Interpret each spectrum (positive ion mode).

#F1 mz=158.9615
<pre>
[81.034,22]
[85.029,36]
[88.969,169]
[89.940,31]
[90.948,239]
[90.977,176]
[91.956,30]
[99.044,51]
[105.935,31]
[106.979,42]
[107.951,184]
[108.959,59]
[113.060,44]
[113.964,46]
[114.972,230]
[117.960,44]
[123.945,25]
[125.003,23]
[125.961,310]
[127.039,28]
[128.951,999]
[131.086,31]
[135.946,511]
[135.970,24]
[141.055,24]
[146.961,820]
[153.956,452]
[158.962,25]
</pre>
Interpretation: Likely inorganic or metal-containing ion. Confidence 0.80. tR 0.5 min.

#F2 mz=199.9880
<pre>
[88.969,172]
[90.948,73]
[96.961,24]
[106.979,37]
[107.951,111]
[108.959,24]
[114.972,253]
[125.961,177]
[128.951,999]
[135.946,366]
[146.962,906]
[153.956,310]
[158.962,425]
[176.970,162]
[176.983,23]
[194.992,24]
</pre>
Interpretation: Likely inorganic or metal-containing ion. Confidence 0.80. tR 0.5 min.

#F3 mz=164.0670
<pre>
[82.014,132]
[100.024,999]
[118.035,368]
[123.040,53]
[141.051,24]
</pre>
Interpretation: Probably not a sample metabolite as such: magnesium adduct ion, MgC6H10N3O+. Confidence 0.56. tR 0.6 min.

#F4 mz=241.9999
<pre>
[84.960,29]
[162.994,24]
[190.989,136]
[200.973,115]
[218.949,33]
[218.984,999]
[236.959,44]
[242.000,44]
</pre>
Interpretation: Likely inorganic or metal-containing ion. Confidence 0.80. tR 0.6 min.

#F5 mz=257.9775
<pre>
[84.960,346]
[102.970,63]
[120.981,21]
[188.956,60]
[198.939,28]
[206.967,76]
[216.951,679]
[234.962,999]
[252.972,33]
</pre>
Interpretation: Likely inorganic or metal-containing ion. Confidence 0.80. tR 0.6 min.

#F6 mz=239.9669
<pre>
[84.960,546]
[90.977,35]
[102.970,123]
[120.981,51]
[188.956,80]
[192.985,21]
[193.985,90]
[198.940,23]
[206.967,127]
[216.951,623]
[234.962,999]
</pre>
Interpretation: Likely inorganic or metal-containing ion. Confidence 0.80. tR 0.6 min.

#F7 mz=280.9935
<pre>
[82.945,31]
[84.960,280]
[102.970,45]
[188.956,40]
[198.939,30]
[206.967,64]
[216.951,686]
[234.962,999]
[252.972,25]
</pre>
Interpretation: Likely inorganic or metal-containing ion. Confidence 0.80. tR 0.6 min.

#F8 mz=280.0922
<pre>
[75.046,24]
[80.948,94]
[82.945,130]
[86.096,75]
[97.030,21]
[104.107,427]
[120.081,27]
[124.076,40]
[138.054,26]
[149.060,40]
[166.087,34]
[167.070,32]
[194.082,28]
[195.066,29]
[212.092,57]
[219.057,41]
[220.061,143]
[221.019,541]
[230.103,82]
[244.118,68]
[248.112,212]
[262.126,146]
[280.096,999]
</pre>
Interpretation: Neutral losses: C3H9N to 221.019. Low-mass fragments fit 166.087 C9H12NO2+, 124.076 C7H10NO+, 120.081 C8H10N+, 86.096 C5H12N+. No formula scored well. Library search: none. tR 0.6 min.

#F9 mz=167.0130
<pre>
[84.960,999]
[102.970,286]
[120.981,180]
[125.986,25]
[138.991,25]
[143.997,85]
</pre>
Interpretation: Likely inorganic or metal-containing ion. Confidence 0.80. tR 0.6 min.

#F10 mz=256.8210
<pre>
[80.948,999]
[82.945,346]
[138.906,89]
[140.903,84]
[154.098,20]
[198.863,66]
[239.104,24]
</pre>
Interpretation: Likely inorganic or metal-containing ion. Confidence 0.80. tR 0.6 min.

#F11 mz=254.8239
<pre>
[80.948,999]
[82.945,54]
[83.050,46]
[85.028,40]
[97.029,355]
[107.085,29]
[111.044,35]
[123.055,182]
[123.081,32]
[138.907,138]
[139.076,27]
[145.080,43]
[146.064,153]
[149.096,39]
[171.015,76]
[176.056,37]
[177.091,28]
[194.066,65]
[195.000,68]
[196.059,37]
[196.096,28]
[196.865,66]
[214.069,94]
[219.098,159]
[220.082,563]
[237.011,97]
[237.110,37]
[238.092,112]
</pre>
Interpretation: Probably not a sample metabolite as such: salt cluster ion, Cl4Na5+. Confidence 0.90. tR 0.6 min.

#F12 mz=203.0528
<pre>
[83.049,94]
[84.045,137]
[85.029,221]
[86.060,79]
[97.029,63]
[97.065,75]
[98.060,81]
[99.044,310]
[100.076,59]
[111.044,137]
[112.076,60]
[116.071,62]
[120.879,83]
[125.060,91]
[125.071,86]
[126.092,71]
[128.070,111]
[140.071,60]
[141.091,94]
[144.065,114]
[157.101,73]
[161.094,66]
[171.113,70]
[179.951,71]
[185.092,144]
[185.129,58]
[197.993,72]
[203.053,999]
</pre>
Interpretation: Composition C6H12NaO6+; not identified further. This scan alone may not settle the call. tR 0.7 min.

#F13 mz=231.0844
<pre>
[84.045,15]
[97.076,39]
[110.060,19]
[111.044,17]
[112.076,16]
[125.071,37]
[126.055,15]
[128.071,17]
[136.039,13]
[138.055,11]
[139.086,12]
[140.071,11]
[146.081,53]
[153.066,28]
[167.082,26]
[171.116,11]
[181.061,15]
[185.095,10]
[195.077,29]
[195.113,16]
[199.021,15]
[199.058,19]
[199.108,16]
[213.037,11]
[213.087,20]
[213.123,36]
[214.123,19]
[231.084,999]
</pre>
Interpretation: Tentative composition C8H16NaO6+. This scan alone may not settle the call. tR 0.7 min.

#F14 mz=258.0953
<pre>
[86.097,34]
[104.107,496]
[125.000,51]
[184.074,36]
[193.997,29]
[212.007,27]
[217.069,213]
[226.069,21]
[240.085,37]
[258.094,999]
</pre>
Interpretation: Likely Methyl 2-acetamido-2-deoxy-glucopyranoside, COC1OC(CO)C(O)C(O)C1NC(C)=O or a close isomer (C9H17NO6, [M+Na]+). Class: Organooxygen compounds. This ion alone may not settle the call. Confidence 0.71. tR 0.7 min.
Fragment ions: 86.097 = C5H12N+ loss of C4H5NaO6; 104.107 = C5H14NO+ loss of C4H3NaO5; 217.069 = C7H14NaO6+ loss of C2H3N; 226.069 = C8H13NNaO5+ loss of CH4O; 240.085 = C9H15NNaO5+ loss of H2O; 258.094 = C9H17NNaO6+ (precursor)

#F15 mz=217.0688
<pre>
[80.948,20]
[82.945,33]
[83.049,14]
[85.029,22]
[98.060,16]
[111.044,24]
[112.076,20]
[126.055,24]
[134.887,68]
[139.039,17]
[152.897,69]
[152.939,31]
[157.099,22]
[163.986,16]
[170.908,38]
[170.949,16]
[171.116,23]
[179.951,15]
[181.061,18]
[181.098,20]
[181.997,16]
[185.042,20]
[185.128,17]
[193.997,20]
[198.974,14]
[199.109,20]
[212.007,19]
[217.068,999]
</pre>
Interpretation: Tentative composition C7H14NaO6+. This scan alone may not settle the call. tR 0.7 min.

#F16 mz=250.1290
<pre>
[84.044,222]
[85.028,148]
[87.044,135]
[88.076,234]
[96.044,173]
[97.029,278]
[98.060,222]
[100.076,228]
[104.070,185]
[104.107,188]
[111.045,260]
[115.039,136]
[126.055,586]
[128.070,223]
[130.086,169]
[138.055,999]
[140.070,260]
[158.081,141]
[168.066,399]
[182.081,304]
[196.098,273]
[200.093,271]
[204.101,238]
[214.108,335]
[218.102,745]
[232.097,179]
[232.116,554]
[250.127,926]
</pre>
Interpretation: Ion C10H20NO6+, likely [M+H]+ of C10H19NO6; structure open. Confidence 0.84. tR 0.7 min.
Fragment ions: 84.044 = C4H6NO+ loss of C6H14O5; 85.028 = C4H5O2+ loss of C6H15NO4; 87.044 = C4H7O2+ loss of C6H13NO4; 88.076 = C4H10NO+ loss of C6H10O5; 96.044 = C5H6NO+ loss of C5H14O5; 97.029 = C5H5O2+ loss of C5H15NO4; 98.060 = C5H8NO+ loss of C5H12O5; 100.076 = C5H10NO+ loss of C5H10O5; 104.070 = C4H10NO2+ loss of C6H10O4; 104.107 = C5H14NO+ loss of C5H6O5; 111.045 = C6H7O2+ loss of C4H13NO4; 115.039 = C5H7O3+ loss of C5H13NO3; 126.055 = C6H8NO2+ loss of C4H12O4; 128.070 = C6H10NO2+ loss of C4H10O4; 130.086 = C6H12NO2+ loss of C4H8O4; 138.055 = C7H8NO2+ loss of C3H12O4; 140.070 = C7H10NO2+ loss of C3H10O4; 158.081 = C7H12NO3+ loss of C3H8O3; 168.066 = C8H10NO3+ loss of C2H10O3; 182.081 = C9H12NO3+ loss of CH8O3; 196.098 = C10H14NO3+ loss of 3 H2O; 200.093 = C9H14NO4+ loss of CH6O2; 214.108 = C10H16NO4+ loss of 2 H2O; 218.102 = C9H16NO5+ loss of CH4O; 250.127 = C10H20NO6+ (precursor)

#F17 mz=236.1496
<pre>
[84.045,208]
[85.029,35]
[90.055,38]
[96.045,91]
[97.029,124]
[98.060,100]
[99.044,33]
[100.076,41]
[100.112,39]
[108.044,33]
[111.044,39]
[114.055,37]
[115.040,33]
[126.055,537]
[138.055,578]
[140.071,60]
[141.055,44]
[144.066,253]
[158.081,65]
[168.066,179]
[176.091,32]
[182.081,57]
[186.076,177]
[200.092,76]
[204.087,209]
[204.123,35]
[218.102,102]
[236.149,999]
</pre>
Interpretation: Ion C10H22NO5+, likely [M+H]+ of C10H21NO5; structure open. This scan alone may not settle the call. Confidence 0.71. tR 0.8 min.
Fragment ions: 84.045 = C4H6NO+ loss of C6H16O4; 85.029 = C4H5O2+ loss of C6H17NO3; 90.055 = C3H8NO2+ loss of C7H14O3; 96.045 = C5H6NO+ loss of C5H16O4; 97.029 = C5H5O2+ loss of C5H17NO3; 98.060 = C5H8NO+ loss of C5H14O4; 99.044 = C5H7O2+ loss of C5H15NO3; 100.076 = C5H10NO+ loss of C5H12O4; 100.112 = C6H14N+ loss of C4H8O5; 108.044 = C6H6NO+ loss of C4H16O4; 111.044 = C6H7O2+ loss of C4H15NO3; 114.055 = C5H8NO2+ loss of C5H14O3; 115.040 = C5H7O3+ loss of C5H15NO2; 126.055 = C6H8NO2+ loss of C4H14O3; 138.055 = C7H8NO2+ loss of C3H14O3; 140.071 = C7H10NO2+ loss of C3H12O3; 141.055 = C7H9O3+ loss of C3H13NO2; 158.081 = C7H12NO3+ loss of C3H10O2; 176.091 = C7H14NO4+ loss of C3H8O; 204.123 = C9H18NO4+ loss of CH4O; 236.149 = C10H22NO5+ (precursor)

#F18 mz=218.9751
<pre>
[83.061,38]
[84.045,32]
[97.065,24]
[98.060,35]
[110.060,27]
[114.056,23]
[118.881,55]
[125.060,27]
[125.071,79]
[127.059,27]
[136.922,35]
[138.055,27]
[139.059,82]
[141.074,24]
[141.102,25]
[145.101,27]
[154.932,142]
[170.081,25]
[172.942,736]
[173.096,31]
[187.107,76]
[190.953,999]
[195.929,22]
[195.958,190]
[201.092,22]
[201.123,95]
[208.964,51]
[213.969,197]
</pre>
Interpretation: Likely inorganic or metal-containing ion. Confidence 0.80. tR 0.8 min.

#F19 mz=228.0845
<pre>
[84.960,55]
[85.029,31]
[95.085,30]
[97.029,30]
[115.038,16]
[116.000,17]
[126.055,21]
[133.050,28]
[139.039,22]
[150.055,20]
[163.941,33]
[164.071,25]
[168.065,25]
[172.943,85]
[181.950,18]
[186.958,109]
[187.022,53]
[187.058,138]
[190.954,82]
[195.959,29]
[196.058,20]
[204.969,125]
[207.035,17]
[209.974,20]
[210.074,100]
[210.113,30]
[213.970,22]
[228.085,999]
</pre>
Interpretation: Ion C8H15NNaO5+, likely [M+Na]+ of C8H15NO5; structure open. tR 0.8 min.

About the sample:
Source given for the study: environmental samples
MS platform: Q Exactive
Study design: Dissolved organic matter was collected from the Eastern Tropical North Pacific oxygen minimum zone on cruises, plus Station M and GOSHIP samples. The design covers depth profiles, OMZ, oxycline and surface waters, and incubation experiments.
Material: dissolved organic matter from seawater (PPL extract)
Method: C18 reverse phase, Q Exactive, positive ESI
Extract: solid phase extraction (PPL), methanol
Data set: Lab ETNP 2017 and 2018
Tags: DOM, marine metabolomes
MassIVE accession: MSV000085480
